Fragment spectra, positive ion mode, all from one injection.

add_spectrum(id="F1", precursor_mz=584.4736, precursor_charge="1+", msms=[(57.0704,42,"C4H9+"),(71.0859,50,"C5H11+"),(85.1013,35,"C6H13+"),(87.0442,8,"C4H7O2+"),(89.0598,100,"C4H9O2+"),(103.0390,15,"C4H7O3+"),(117.0911,5,"C6H13O2+"),(133.0859,65,"C6H13O3+"),(177.1122,20,"C8H17O4+"),(371.2278,6,"C16H35O9+")])
ID: Tentatively CCCCCCCCCCCCCCOCCOCCOCCOCCOCCOCCOCCOCCO or a related isomer (C30H62O9, [M+NH4]+). Class: Organooxygen compounds. (p = 0.51). Elutes at 284 s.
Ranked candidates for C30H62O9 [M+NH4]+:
  CCCCCCCCCCCCCCOCCOCCOCCOCCOCCOCCOCCOCCO 0.51
  not listed 0.49

add_spectrum(id="F2", precursor_mz=424.3624, precursor_charge="1+", msms=[(57.0704,27,"C4H9+"),(71.0858,24,"C5H11+"),(85.1013,19,"C6H13+"),(89.0598,100),(133.0859,47),(162.9791,8),(177.1122,9),(180.9896,40),(239.1489,14,"C10H23O6+"),(407.3369,16,"C22H47O6+ (loss of NH3)")])
ID: Tentatively Laureth-5, CCCCCCCCCCCCOCCOCCOCCOCCOCCO or a related isomer (C22H46O6, [M+NH4]+). Class: Organooxygen compounds. (p = 0.65). Elutes at 280 s.
Ranked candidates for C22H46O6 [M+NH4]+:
  Laureth-5, CCCCCCCCCCCCOCCOCCOCCOCCOCCO 0.65
  CCCCCC(C)CCCCCOCCOCCOCCOCCOCCO 0.03
  not listed 0.32

add_spectrum(id="F3", precursor_mz=795.5409, precursor_charge="1+", msms=[(57.0704,13,"C4H9+"),(71.0857,12,"C5H11+"),(73.0287,7,"C3H5O2+"),(85.1011,7,"C6H13+"),(87.0440,9,"C4H7O2+"),(89.0599,26,"C4H9O2+"),(90.0631,7),(133.0856,16,"C6H13O3+"),(242.2847,2),(795.5438,100,"precursor")])
ID: Ion C39H80NaO14+, likely [M+Na]+ of C39H80O14; structure open. Class: Organooxygen compounds. Another ion of the same compound would help confirm this. (p = 0.82). Elutes at 277 s.

add_spectrum(id="F4", precursor_mz=688.5200, precursor_charge="1+", msms=[(57.0704,28,"C4H9+"),(71.0858,26,"C5H11+"),(73.0651,9,"C4H9O+"),(85.1013,17,"C6H13+"),(87.0441,10,"C4H7O2+"),(89.0598,100,"C4H9O2+"),(117.0911,9,"C6H13O2+"),(133.0859,51,"C6H13O3+"),(177.1122,15,"C8H17O4+"),(257.2474,5,"C16H33O2+")])
ID: Tentatively CCCCCCCCCCCCOCCOCCOCCOCCOCCOCCOCCOCCOCCOCCOCCO or a related isomer (C34H70O12, [M+NH4]+). Class: Organooxygen compounds. (p = 0.57). Elutes at 275 s.
Ranked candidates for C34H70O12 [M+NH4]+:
  CCCCCCCCCCCCOCCOCCOCCOCCOCCOCCOCCOCCOCCOCCOCCO 0.57
  not listed 0.43

add_spectrum(id="F5", precursor_mz=867.4755, precursor_charge="1+", msms=[(179.0679,9,"C8H12NaO3+"),(259.0339,10,"C8H13NaO6P+"),(287.1013,3),(315.0960,13,"C12H21NaO6P+"),(333.1071,4),(343.1646,4,"C15H29NaO5P+"),(371.1599,3),(389.1701,11),(445.2326,100),(446.2359,19)])
ID: Ion formula probably C40H78NaO14P2+. (p = 0.73). Elutes at 283 s.

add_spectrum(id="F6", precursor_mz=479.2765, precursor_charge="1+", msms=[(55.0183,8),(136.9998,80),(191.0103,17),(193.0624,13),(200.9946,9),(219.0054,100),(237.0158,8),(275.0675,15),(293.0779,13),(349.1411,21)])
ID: By mass alone: 55.0183 C3H3O+. Tentative formulas, best first: C23H44O8P+ (score 0.49, explains 89%). Elutes at 279 s.

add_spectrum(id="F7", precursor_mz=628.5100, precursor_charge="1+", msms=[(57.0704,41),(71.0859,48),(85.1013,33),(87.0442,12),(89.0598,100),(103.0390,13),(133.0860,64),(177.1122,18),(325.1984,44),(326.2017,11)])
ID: By mass alone: 103.0390 C4H7O3+, 89.0598 C4H9O2+, 87.0442 C4H7O2+, 85.1013 C6H13+, 71.0859 C5H11+, 57.0704 C4H9+. Commonly read as 89.0598 (polyethylene glycol unit), though other structures fit. Elutes at 284 s.

add_spectrum(id="F8", precursor_mz=672.5200, precursor_charge="1+", msms=[(57.0704,44,"C4H9+"),(71.0859,49,"C5H11+"),(73.0651,7,"C4H9O+"),(85.1013,34,"C6H13+"),(87.0442,17,"C4H7O2+"),(89.0598,100,"C4H9O2+"),(103.0390,28,"C4H7O3+"),(117.0910,9,"C6H13O2+"),(133.0859,63,"C6H13O3+"),(177.1122,19,"C8H17O4+")])
ID: Ion C34H74NO11+, likely [M+NH4]+ of C34H70O11; structure open. A better scan would help confirm this. (p = 0.71). Elutes at 281 s.
Ranked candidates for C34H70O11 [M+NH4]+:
  CCCCOC(C)COC(C)COC(C)COC(C)COC(C)COC(C)COC(C)COC(C)COC(C)COC(C)CO 0.13
  CCCCOCC(C)OCC(C)OCC(C)OCC(C)OCC(C)OCC(C)OCC(C)OCC(C)OCC(C)OCC(C)O (in silico) 0.11
  not listed 0.76

add_spectrum(id="F9", precursor_mz=556.4411, precursor_charge="1+", msms=[(57.0704,26,"C4H9+"),(71.0858,25,"C5H11+"),(73.0651,7,"C4H9O+"),(85.1013,19,"C6H13+"),(87.0441,5,"C4H7O2+"),(89.0598,100,"C4H9O2+"),(117.0910,5,"C6H13O2+"),(133.0859,47,"C6H13O3+"),(177.1121,14,"C8H17O4+"),(257.2474,5,"C16H33O2+")])
ID: Likely Octaethylene glycol monododecyl ether, CCCCCCCCCCCCOCCOCCOCCOCCOCCOCCOCCOCCO or a close isomer (C28H58O9, [M+NH4]+). Class: Organooxygen compounds. (p = 0.74). Elutes at 277 s.
Ranked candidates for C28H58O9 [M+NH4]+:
  Octaethylene glycol monododecyl ether, CCCCCCCCCCCCOCCOCCOCCOCCOCCOCCOCCOCCO 0.74
  not listed 0.26

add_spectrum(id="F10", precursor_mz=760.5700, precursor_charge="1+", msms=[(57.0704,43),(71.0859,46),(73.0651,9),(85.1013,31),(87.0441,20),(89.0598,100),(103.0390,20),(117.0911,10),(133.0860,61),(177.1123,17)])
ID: By mass alone: 103.0390 C4H7O3+, 89.0598 C4H9O2+, 87.0441 C4H7O2+, 85.1013 C6H13+, 71.0859 C5H11+, 57.0704 C4H9+. Commonly read as 89.0598 (polyethylene glycol unit), though other structures fit. Elutes at 280 s.

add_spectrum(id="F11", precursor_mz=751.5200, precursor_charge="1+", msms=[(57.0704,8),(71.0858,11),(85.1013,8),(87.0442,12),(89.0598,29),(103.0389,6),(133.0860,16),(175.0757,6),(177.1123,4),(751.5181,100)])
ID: By mass alone: 103.0389 C4H7O3+, 89.0598 C4H9O2+, 87.0442 C4H7O2+, 85.1013 C6H13+, 71.0858 C5H11+, 57.0704 C4H9+. Commonly read as 89.0598 (polyethylene glycol unit), though other structures fit. Tentative formulas, best first: C39H75O13+ (score 0.14, explains 94%). Elutes at 274 s.

add_spectrum(id="F12", precursor_mz=658.5098, precursor_charge="1+", msms=[(57.0704,31,"C4H9+"),(71.0858,31,"C5H11+"),(73.0651,7,"C4H9O+"),(85.1013,21,"C6H13+"),(87.0441,8,"C4H7O2+"),(89.0598,100,"C4H9O2+"),(90.0631,3),(117.0910,7,"C6H13O2+"),(133.0859,55,"C6H13O3+"),(177.1122,17,"C8H17O4+")])
ID: Tentatively C13-Alcohol-10-ethoxylate, CCCCCCCCCCCCCOCCOCCOCCOCCOCCOCCOCCOCCOCCOCCO or a related isomer (C33H68O11, [M+NH4]+). Class: Organooxygen compounds. (p = 0.53). Elutes at 283 s.
Ranked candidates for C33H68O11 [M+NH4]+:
  C13-Alcohol-10-ethoxylate, CCCCCCCCCCCCCOCCOCCOCCOCCOCCOCCOCCOCCOCCOCCO 0.38
  CC(C)CCCCCCCCCCOCCOCCOCCOCCOCCOCCOCCOCCOCCOCCO 0.04
  not listed 0.58

add_spectrum(id="F13", precursor_mz=839.5751, precursor_charge="1+", msms=[(57.0704,23,"C4H9+"),(71.0859,39,"C5H11+"),(73.0287,70,"C3H5O2+"),(85.1012,19,"C6H13+"),(87.0441,26,"C4H7O2+"),(89.0598,85,"C4H9O2+"),(90.0628,8),(133.0862,32,"C6H13O3+"),(134.0887,7),(839.5703,100,"precursor")])
ID: Ion formula probably C41H84NaO15+. Another ion of the same compound would help confirm this. (p = 0.57). Elutes at 277 s.

add_spectrum(id="F14", precursor_mz=333.2997, precursor_charge="1+", msms=[(57.0704,100,"C4H9+"),(71.0858,95,"C5H11+"),(72.0892,5),(85.1013,61,"C6H13+"),(89.0598,84),(99.1168,5,"C7H15+"),(133.0859,18),(149.0598,32),(150.0630,5),(151.0966,48,"C6H15O4+")])
ID: Tentatively 2-[2-(2-tridecoxyethoxy)ethoxy]ethanol, CCCCCCCCCCCCCOCCOCCOCCO or a related isomer (C19H40O4, [M+H]+). Class: Organooxygen compounds. (p = 0.65). Elutes at 279 s.
Ranked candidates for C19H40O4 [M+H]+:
  2-[2-(2-tridecoxyethoxy)ethoxy]ethanol, CCCCCCCCCCCCCOCCOCCOCCO 0.65
  2-[2-[2-(11-methyldodecoxy)ethoxy]ethoxy]ethanol, CC(C)CCCCCCCCCCOCCOCCOCCO 0.04
  not listed 0.31

add_spectrum(id="F15", precursor_mz=570.4575, precursor_charge="1+", msms=[(57.0704,37,"C4H9+"),(71.0859,37,"C5H11+"),(73.0651,6,"C4H9O+"),(85.1013,25,"C6H13+"),(87.0442,5,"C4H7O2+"),(89.0598,100,"C4H9O2+"),(117.0910,6,"C6H13O2+"),(133.0859,60,"C6H13O3+"),(177.1122,18,"C8H17O4+"),(371.2283,5,"C16H35O9+")])
ID: Tentatively CCCCCCCCCCCCCOCCOCCOCCOCCOCCOCCOCCOCCO or a related isomer (C29H60O9, [M+NH4]+). Class: Organooxygen compounds. (p = 0.52). Elutes at 282 s.
Ranked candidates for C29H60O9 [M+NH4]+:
  CCCCCCCCCCCCCOCCOCCOCCOCCOCCOCCOCCOCCO 0.41
  CC(C)CCCCCCCCCCOCCOCCOCCOCCOCCOCCOCCOCCO 0.10
  not listed 0.49

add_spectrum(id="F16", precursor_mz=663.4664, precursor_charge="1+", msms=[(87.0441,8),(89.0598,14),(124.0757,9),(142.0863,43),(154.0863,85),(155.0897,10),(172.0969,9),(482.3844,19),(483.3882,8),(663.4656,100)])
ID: The ion is C33H68NaO11+. Another ion of the same compound would help confirm this. Elutes at 273 s.

add_spectrum(id="F17", precursor_mz=377.3262, precursor_charge="1+", msms=[(57.0704,86,"C4H9+"),(71.0858,81,"C5H11+"),(85.1013,52,"C6H13+"),(89.0598,100),(107.0703,5,"C4H11O3+"),(133.0859,45),(151.0965,7,"C6H15O4+"),(177.1122,8),(195.1227,46,"C8H19O5+"),(377.3261,9,"precursor")])
ID: Ion C21H45O5+, likely [M+H]+ of C21H44O5; structure open. (p = 0.75). Elutes at 278 s.
Ranked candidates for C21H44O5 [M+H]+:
  2-[2-[2-(2-tridecoxyethoxy)ethoxy]ethoxy]ethanol, CCCCCCCCCCCCCOCCOCCOCCOCCO 0.44
  not listed 0.56

add_spectrum(id="F18", precursor_mz=380.3363, precursor_charge="1+", msms=[(57.0704,26,"C4H9+"),(71.0858,24,"C5H11+"),(85.1013,17,"C6H13+"),(89.0598,100),(107.0703,6,"C4H11O3+"),(133.0859,36),(177.1121,8),(195.1227,30,"C8H19O5+"),(363.3106,26,"C20H43O5+ (loss of NH3)"),(364.3142,7)])
ID: Likely 3,6,9,12-Tetraoxatetracosan-1-ol, CCCCCCCCCCCCOCCOCCOCCOCCO or a close isomer (C20H42O5, [M+NH4]+). Class: Organooxygen compounds. (p = 0.80). Elutes at 280 s.
Ranked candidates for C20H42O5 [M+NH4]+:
  3,6,9,12-Tetraoxatetracosan-1-ol, CCCCCCCCCCCCOCCOCCOCCOCCO 0.80
  2-[2-[2-[2-(5-methylundecoxy)ethoxy]ethoxy]ethoxy]ethanol, CCCCCCC(C)CCCCOCCOCCOCCOCCO 0.05
  not listed 0.15

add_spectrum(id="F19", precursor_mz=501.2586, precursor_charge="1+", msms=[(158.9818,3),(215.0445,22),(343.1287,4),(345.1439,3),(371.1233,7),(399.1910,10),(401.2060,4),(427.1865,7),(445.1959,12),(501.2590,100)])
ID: Losses from the precursor: C4H8 to 445.1959. Elutes at 279 s.

add_spectrum(id="F20", precursor_mz=804.6000, precursor_charge="1+", msms=[(57.0704,32,"C4H9+"),(71.0858,38,"C5H11+"),(73.0651,7,"C4H9O+"),(85.1014,25,"C6H13+"),(87.0442,15,"C4H7O2+"),(89.0598,100,"C4H9O2+"),(99.1167,4,"C7H15+"),(117.0910,10,"C6H13O2+"),(133.0859,56,"C6H13O3+"),(177.1122,17,"C8H17O4+")])
ID: Tentatively CCCCCCCCCCCCCCOCCOCCOCCOCCOCCOCCOCCOCCOCCOCCOCCOCCOCCO or a related isomer (C40H82O14, [M+NH4]+). Class: Organooxygen compounds. (p = 0.52). Elutes at 286 s.
Ranked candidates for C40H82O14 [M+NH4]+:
  CCCCCCCCCCCCCCOCCOCCOCCOCCOCCOCCOCCOCCOCCOCCOCCOCCOCCO 0.52
  not listed 0.48

add_spectrum(id="F21", precursor_mz=350.3266, precursor_charge="1+", msms=[(57.0704,93,"C4H9+"),(71.0858,93,"C5H11+"),(85.1013,65,"C6H13+"),(89.0598,76),(99.1168,7,"C7H15+"),(133.0859,22),(151.0965,100,"C6H15O4+"),(152.0999,6),(333.2997,23,"C19H41O4+ (loss of NH3)"),(334.3029,6)])
ID: Tentatively 2-[2-(2-tridecoxyethoxy)ethoxy]ethanol, CCCCCCCCCCCCCOCCOCCOCCO or a related isomer (C19H40O4, [M+NH4]+). Class: Organooxygen compounds. (p = 0.59). Elutes at 278 s.
Ranked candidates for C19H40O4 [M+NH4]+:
  2-[2-(2-tridecoxyethoxy)ethoxy]ethanol, CCCCCCCCCCCCCOCCOCCOCCO 0.59
  2-[2-[2-(11-methyldodecoxy)ethoxy]ethoxy]ethanol, CC(C)CCCCCCCCCCOCCOCCOCCO 0.07
  not listed 0.34

add_spectrum(id="F22", precursor_mz=716.5496, precursor_charge="1+", msms=[(57.0704,40,"C4H9+"),(71.0858,44,"C5H11+"),(73.0651,8,"C4H9O+"),(85.1013,29,"C6H13+"),(87.0441,15,"C4H7O2+"),(89.0598,100,"C4H9O2+"),(103.0390,15,"C4H7O3+"),(117.0910,9,"C6H13O2+"),(133.0859,59,"C6H13O3+"),(177.1121,18,"C8H17O4+")])
ID: Tentatively CCCCCCCCCCCCCCOCCOCCOCCOCCOCCOCCOCCOCCOCCOCCOCCO or a related isomer (C36H74O12, [M+NH4]+). Class: Organooxygen compounds. (p = 0.56). Elutes at 283 s.
Ranked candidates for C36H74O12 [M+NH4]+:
  CCCCCCCCCCCCCCOCCOCCOCCOCCOCCOCCOCCOCCOCCOCCOCCO 0.56
  not listed 0.44

add_spectrum(id="F23", precursor_mz=468.3091, precursor_charge="1+", msms=[(152.9948,11,"C3H6O5P+"),(162.9791,14,"C4H4O5P+"),(180.9896,100,"C4H6O6P+"),(181.9930,4),(199.0002,3),(237.0523,16,"C8H14O6P+"),(293.1143,8),(311.1248,5,"C12H24O7P+"),(367.1882,5,"C16H32O7P+"),(423.2505,5,"C20H40O7P+ (loss of C2H7N)")])
ID: Ion C22H47NO7P+, likely [M+NH4]+ of C22H43O7P; structure open. (p = 0.74). Elutes at 283 s.

add_spectrum(id="F24", precursor_mz=320.2428, precursor_charge="1+", msms=[(57.0704,7,"C4H9+"),(71.0131,12,"C3H3O2+"),(89.0234,100,"C3H5O3+"),(90.0266,3),(145.0859,44,"C7H13O3+"),(146.0893,4),(201.1484,3)])
ID: Tentatively dibutyl 2-butoxybutanedioate, CCCCOC(=O)CC(OCCCC)C(=O)OCCCC (C16H30O5, [M+NH4]+). (p = 0.55). Elutes at 282 s.
Ranked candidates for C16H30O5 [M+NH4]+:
  dibutyl 2-butoxybutanedioate, CCCCOC(=O)CC(OCCCC)C(=O)OCCCC 0.55
  bis(2-methylpropyl) 2-(2-methylpropoxy)butanedioate, CC(C)COC(=O)CC(OCC(C)C)C(=O)OCC(C)C 0.15
  bis(2-methylpropyl) 2-butoxybutanedioate, CCCCOC(CC(=O)OCC(C)C)C(=O)OCC(C)C 0.04
  not listed 0.26

add_spectrum(id="F25", precursor_mz=707.4900, precursor_charge="1+", msms=[(57.0704,8,"C4H9+"),(71.0859,16,"C5H11+"),(73.0287,66,"C3H5O2+"),(85.1013,10,"C6H13+"),(89.0598,20,"C4H9O2+"),(121.0648,7,"C8H9O+"),(133.0860,12,"C6H13O3+"),(247.2051,7),(291.2313,9),(707.4918,100,"precursor")])
ID: Ion formula probably C35H72NaO12+. Another ion of the same compound would help confirm this. (p = 0.64). Elutes at 284 s.

add_spectrum(id="F26", precursor_mz=468.3889, precursor_charge="1+", msms=[(57.0704,24,"C4H9+"),(71.0859,24,"C5H11+"),(73.0651,5,"C4H9O+"),(85.1013,18,"C6H13+"),(89.0598,100),(133.0859,45),(177.1122,12),(257.2474,5,"C16H33O2+"),(283.1747,9,"C12H27O7+"),(451.3632,12,"C24H51O7+ (loss of NH3)")])
ID: Tentatively Hexaethylene glycol monododecyl ether, CCCCCCCCCCCCOCCOCCOCCOCCOCCOCCO or a related isomer (C24H50O7, [M+NH4]+). Class: Organooxygen compounds. (p = 0.57). Elutes at 280 s.
Ranked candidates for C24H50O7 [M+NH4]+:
  Hexaethylene glycol monododecyl ether, CCCCCCCCCCCCOCCOCCOCCOCCOCCOCCO 0.57
  not listed 0.43

add_spectrum(id="F27", precursor_mz=862.5201, precursor_charge="1+", msms=[(152.9947,7,"C3H6O5P+"),(162.9791,9,"C4H4O5P+"),(180.9896,100,"C4H6O6P+"),(237.0522,18,"C8H14O6P+"),(293.1143,10,"C12H22O6P+"),(311.1247,7,"C12H24O7P+"),(349.1776,6),(367.1880,9),(423.2505,20),(424.2538,4)])
ID: Ion formula probably C40H82NO14P2+. Another ion of the same compound would help confirm this. (p = 0.71). Elutes at 283 s.

add_spectrum(id="F28", precursor_mz=445.2322, precursor_charge="1+", msms=[(177.0288,5,"C4H11NaO4P+"),(179.0679,20,"C8H12NaO3+"),(259.0340,18,"C8H13NaO6P+"),(287.1015,5,"C11H21NaO5P+"),(315.0961,21,"C12H21NaO6P+"),(333.1072,7,"C12H23NaO7P+"),(343.1649,7),(371.1595,5,"C16H29NaO6P+ (loss of C4H10O)"),(389.1701,19,"C16H31NaO7P+ (loss of C4H8)"),(445.2327,100,"precursor")])
ID: Tentatively dibutyl 2-dibutoxyphosphorylbutanedioate, CCCCOC(=O)CC(C(=O)OCCCC)P(=O)(OCCCC)OCCCC (C20H39O7P, [M+Na]+). Class: Organic phosphonic acids and derivatives. (p = 0.54). Elutes at 282 s.
Ranked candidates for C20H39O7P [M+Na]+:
  dibutyl 2-dibutoxyphosphorylbutanedioate, CCCCOC(=O)CC(C(=O)OCCCC)P(=O)(OCCCC)OCCCC 0.54
  CC(C)COC(=O)CC(C(=O)OCC(C)C)P(=O)(OCC(C)C)OCC(C)C (in silico) 0.06
  not listed 0.40

add_spectrum(id="F29", precursor_mz=729.5400, precursor_charge="1+", msms=[(57.0704,40,"C4H9+"),(69.0702,5,"C5H9+"),(71.0858,40,"C5H11+"),(73.0651,9,"C4H9O+"),(85.1013,26,"C6H13+"),(87.0442,16,"C4H7O2+"),(89.0598,100,"C4H9O2+"),(117.0910,9,"C6H13O2+"),(133.0859,55,"C6H13O3+"),(177.1122,15,"C8H17O4+")])
ID: Ion formula probably C37H77O13+. (p = 0.52). Elutes at 275 s.
Ranked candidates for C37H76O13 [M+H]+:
  CCCCCCCCCCCCCOCCOCCOCCOCCOCCOCCOCCOCCOCCOCCOCCOCCO 0.26
  CCCCCCC(CCCCC)COCCOCCOCCOCCOCCOCCOCCOCCOCCOCCOCCOCCO 0.03
  not listed 0.71

add_spectrum(id="F30", precursor_mz=834.6146, precursor_charge="1+", msms=[(57.0704,30,"C4H9+"),(71.0859,29,"C5H11+"),(73.0651,10,"C4H9O+"),(85.1013,20,"C6H13+"),(87.0442,15,"C4H7O2+"),(89.0598,100,"C4H9O2+"),(117.0910,10,"C6H13O2+"),(131.0703,4,"C6H11O3+"),(133.0859,52,"C6H13O3+"),(177.1122,14,"C8H17O4+")])
ID: Ion C41H88NO15+, likely [M+NH4]+ of C41H84O15; structure open. Class: Organooxygen compounds. (p = 0.83). Elutes at 280 s.
Ranked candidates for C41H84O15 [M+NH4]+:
  CCCCCCCCCCCCCOCCOCCOCCOCCOCCOCCOCCOCCOCCOCCOCCOCCOCCOCCO 0.28
  CC(C)CCCCCCCCCCOCCOCCOCCOCCOCCOCCOCCOCCOCCOCCOCCOCCOCCOCCO 0.06
  not listed 0.66

add_spectrum(id="F31", precursor_mz=575.4149, precursor_charge="1+", msms=[(71.0858,1),(87.0441,1),(89.0599,2,"C4H9O2+"),(105.0335,13,"C7H5O+"),(133.0859,1),(163.0754,47,"C10H11O2+"),(221.1173,1),(379.1761,2),(575.4130,100,"precursor")])
ID: Ion C29H60NaO9+, likely [M+Na]+ of C29H60O9; structure open. Another ion of the same compound would help confirm this. (p = 0.71). Elutes at 277 s.

add_spectrum(id="F32", precursor_mz=303.2159, precursor_charge="1+", msms=[(57.0704,9,"C4H9+"),(71.0131,16,"C3H3O2+"),(89.0234,100,"C3H5O3+"),(90.0267,3),(145.0859,26,"C7H13O3+")])
ID: Tentatively dibutyl 2-butoxybutanedioate, CCCCOC(=O)CC(OCCCC)C(=O)OCCCC (C16H30O5, [M+H]+). (p = 0.60). Elutes at 282 s.
Ranked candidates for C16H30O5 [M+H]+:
  dibutyl 2-butoxybutanedioate, CCCCOC(=O)CC(OCCCC)C(=O)OCCCC 0.60
  bis(2-methylpropyl) 2-(2-methylpropoxy)butanedioate, CC(C)COC(=O)CC(OCC(C)C)C(=O)OCC(C)C 0.09
  not listed 0.31

add_spectrum(id="F33", precursor_mz=790.5882, precursor_charge="1+", msms=[(57.0704,32,"C4H9+"),(71.0858,34,"C5H11+"),(73.0651,9,"C4H9O+"),(85.1013,22,"C6H13+"),(87.0442,14,"C4H7O2+"),(89.0598,100,"C4H9O2+"),(117.0910,11,"C6H13O2+"),(133.0859,54,"C6H13O3+"),(177.1122,15,"C8H17O4+"),(183.2107,4)])
ID: Ion C39H84NO14+, likely [M+NH4]+ of C39H80O14; structure open. Class: Organooxygen compounds. (p = 0.90). Elutes at 279 s.
Ranked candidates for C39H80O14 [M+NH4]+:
  CCCCCCCCCCCCCOCCOCCOCCOCCOCCOCCOCCOCCOCCOCCOCCOCCOCCO 0.26
  CC(C)CCCCCCCCCCOCCOCCOCCOCCOCCOCCOCCOCCOCCOCCOCCOCCOCCO 0.05
  not listed 0.69

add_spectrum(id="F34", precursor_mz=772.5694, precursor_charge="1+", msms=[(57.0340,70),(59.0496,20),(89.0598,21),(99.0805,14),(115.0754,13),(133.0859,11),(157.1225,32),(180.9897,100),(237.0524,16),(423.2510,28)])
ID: By mass alone: 89.0598 C4H9O2+, 59.0496 C3H7O+, 57.0340 C3H5O+. Commonly read as 89.0598 (polyethylene glycol unit), though other structures fit. Elutes at 284 s.

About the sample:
Species: Homo sapiens
Mass spectrometer: Q Exactive
Sample metadata: material: oral cavity swab; time: day 1; extract: ethanol-water (9:1); method: C18 reverse phase, positive ESI, Q Exactive
Repository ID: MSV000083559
